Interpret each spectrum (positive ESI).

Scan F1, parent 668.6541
264.269 2 C18H34N+
265.252 1
282.278 5 C18H36NO+
283.261 4 C18H35O2+
300.288 4 C18H38NO2+
311.291 4
312.299 1
318.298 3 C18H40NO3+
368.392 2
632.633 3 C42H82NO2+ loss of 2 H2O
650.641 46 C42H84NO3+ loss of H2O
668.651 100 C42H86NO4+ precursor
A weak lead: Cer 42:0;O3, C42H85NO4, [M+H]+. Confidence 0.65. Retention time: 8.2 min.

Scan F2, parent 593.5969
282.276 1
309.325 18 C20H41N2+
310.310 42 C20H40NO+
327.336 17 C20H43N2O+
338.344 2 C22H44NO+
487.064 1
533.524 1
575.582 3
593.597 100 C38H77N2O2+ precursor
[M+H]+ of C38H76N2O2; probably CCCCCCCCCCCCCCCCCC(=O)NCCNC(=O)CCCCCCCCCCCCCCCCC or a near isomer. Class: Fatty Acyls. Confidence 0.74. Retention time: 8.2 min.
Possible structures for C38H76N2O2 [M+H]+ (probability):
CCCCCCCCCCCCCCCCCC(=O)NCCNC(=O)CCCCCCCCCCCCCCCCC: 0.74
none of these: 0.26

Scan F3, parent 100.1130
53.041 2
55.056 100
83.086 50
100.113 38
Composition C6H14N+; not identified further. Much of the strong signal is not assigned to this ion. Retention time: 8.3 min.

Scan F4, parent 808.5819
146.981 1 C2H5NaO4P+
184.073 6
603.533 2
625.516 8
625.630 2 C42H82NaO+ loss of C2H2NO7P
749.508 11 C41H75NaO8P+ loss of C3H9N
749.621 5
805.977 1
808.583 100 C44H84NNaO8P+ precursor
A weak lead: PC 36:2, C44H84NO8P, [M+Na]+. Confidence 0.51. Retention time: 8.3 min.

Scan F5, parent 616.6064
250.253 3 C17H32N+
262.253 31 C18H32N+
264.268 5 C18H34N+
280.263 6 C18H34NO+
313.270 2
314.274 2
328.294 1
341.306 1
342.307 1
343.314 2
354.376 1 C23H48NO+
581.541 11
586.590 2 C40H76NO+ loss of CH2O
598.589 4 C41H76NO+ loss of H2O
599.543 1
616.601 100 C41H78NO2+ precursor
Probably Cer 41:2;O2, C41H79NO3, as [M+H-H2O]+. Confidence 0.82. Retention time: 8.4 min.

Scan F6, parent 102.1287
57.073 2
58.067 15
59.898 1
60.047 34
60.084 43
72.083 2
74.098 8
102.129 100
Ion formula probably C6H16N+. Retention time: 8.4 min.

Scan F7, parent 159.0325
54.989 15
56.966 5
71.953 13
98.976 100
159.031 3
Likely inorganic or metal-containing ion. Confidence 0.80. Retention time: 8.4 min.

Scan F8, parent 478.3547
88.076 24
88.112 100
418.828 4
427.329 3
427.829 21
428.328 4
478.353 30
Low-mass fragments fit 88.112 C5H14N+, 88.076 C4H10NO+. Candidate ion formulas, none certain: C28H48NO5+, score 0.21. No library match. Retention time: 8.6 min.

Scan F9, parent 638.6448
252.268 2 C17H34N+
266.285 4 C18H36N+
268.302 3 C18H38N+
270.278 2 C17H36NO+
283.262 4 C18H35O2+
284.296 4 C18H38NO+
288.289 2
308.306 1
311.298 2
354.373 3 C23H48NO+
602.622 5 C41H80NO+ loss of 2 H2O
620.634 50 C41H82NO2+ loss of H2O
621.311 5
622.300 1
636.626 2
638.643 100 C41H84NO3+ precursor
Probably Cer 41:0;O2, C41H83NO3, as [M+H]+. Confidence 0.78. Retention time: 8.9 min.

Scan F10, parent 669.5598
135.116 1
147.117 2 C11H15+
149.132 1
161.132 1 C12H17+
175.147 1
215.179 1
243.210 1
247.241 1
257.224 1
259.242 1
283.224 4
301.216 2 C20H29O2+
301.233 4
367.335 1 C27H43+
369.351 20 C27H45+
381.278 1
393.281 1
667.434 1
669.564 100 C47H73O2+ precursor
Ion C47H73O2+, likely [M+H]+ of C47H72O2; structure open. Confidence 0.75. Retention time: 9.0 min.
Possible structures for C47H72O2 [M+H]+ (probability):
CC(C=CC1=C(C)CCCC1(C)C)=CC=CC(C)=CC(=O)OC1CCC2(C)C(=CCC3C2CCC2(C)C(C(C)CCCC(C)C)CCC32)C1: 0.23
CC(C=CC1=C(C)CCCC1(C)C)=CC=CC(C)=CC(=O)OC1CCC2(C)C(=CCC3C4CC(C(C)CCCC(C)C)CC4(C)CCC32)C1: 0.11
none of these: 0.66

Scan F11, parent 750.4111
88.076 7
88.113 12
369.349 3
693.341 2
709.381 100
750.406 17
Low-mass fragments fit 88.113 C5H14N+, 88.076 C4H10NO+. No formula scored well. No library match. Retention time: 9.0 min.

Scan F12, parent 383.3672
67.057 1
81.072 4
95.088 2
97.103 2 C7H13+
109.101 4 C8H13+
119.086 4 C9H11+
123.116 3 C9H15+
131.085 1 C10H11+
133.103 4 C10H13+
135.116 5 C10H15+
147.118 10 C11H15+
149.135 4
151.151 1
157.098 3
159.116 3 C12H15+
161.132 9 C12H17+
175.148 5 C13H19+
177.166 2
189.164 3 C14H21+ loss of C14H26
193.197 2 C14H25+ loss of C14H22
201.163 4 C15H21+ loss of C13H26
203.178 3 C15H23+ loss of C13H24
217.198 2
229.197 2
243.212 4 C18H27+ loss of C10H20
247.243 4 C18H31+ loss of C10H16
249.257 1 C18H33+ loss of C10H14
257.223 2
273.257 3 C20H33+ loss of C8H14
287.279 2
299.271 3 C22H35+ loss of C6H12
301.141 26
301.291 2 C22H37+ loss of C6H10
313.289 2 C23H37+ loss of C5H10
322.993 1
383.367 100 C28H47+ precursor
Composition C28H47+; not identified further. Class: Steroids and steroid derivatives. Confidence 0.91. Retention time: 9.4 min.
Possible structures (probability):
Campesterol, CC(C)C(C)CCC(C)C1CCC2C3CC=C4CC(O)CCC4(C)C3CCC12C as [M+H-H2O]+: 0.13
C=C1CCC2(C)C(=CCC3C2CCC2(C)C(C(C)CCCC(C)C)CCC32)C1 as [M+H]+: 0.07
6alpha-hydroxycampestanol, CC(C)C(C)CCC(C)C1CCC2C3CC(O)C4CC(O)CCC4(C)C3CCC12C as [M+H-2H2O]+: 0.04
none of these: 0.76

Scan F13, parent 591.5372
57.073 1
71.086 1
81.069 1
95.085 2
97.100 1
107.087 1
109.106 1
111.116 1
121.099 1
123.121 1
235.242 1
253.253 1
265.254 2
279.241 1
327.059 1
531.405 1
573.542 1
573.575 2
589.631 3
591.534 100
Ion formula probably C38H71O4+. Retention time: 9.4 min.

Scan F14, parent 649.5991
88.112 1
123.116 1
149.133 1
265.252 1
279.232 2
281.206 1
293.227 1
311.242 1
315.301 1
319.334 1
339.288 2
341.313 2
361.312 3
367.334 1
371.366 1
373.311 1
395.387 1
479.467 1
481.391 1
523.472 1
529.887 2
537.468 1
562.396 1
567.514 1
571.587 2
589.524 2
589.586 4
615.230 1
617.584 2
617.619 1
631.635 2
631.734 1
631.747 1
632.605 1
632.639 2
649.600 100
Low-mass fragments fit 149.133 C11H17+, 88.112 C5H14N+. No formula scored well. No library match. Retention time: 9.5 min.

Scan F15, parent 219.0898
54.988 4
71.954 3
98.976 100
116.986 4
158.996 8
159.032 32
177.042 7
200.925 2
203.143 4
Likely metal adduct ion. Confidence 0.71. Retention time: 9.5 min.

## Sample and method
Study design: Pregnant sheep were exposed to three doses of bisphenol A (BPA) during gestation, and plasma lipid profiles were compared with untreated controls. The aim is to test whether gestational BPA exposure alters circulating free fatty acids and causes dyslipidemia.
Run type: pooled QC
Study: Metabolomics Workbench ST000686 - GNPS - Lipodomics and Gestational bisphenol A (BPA) exposure
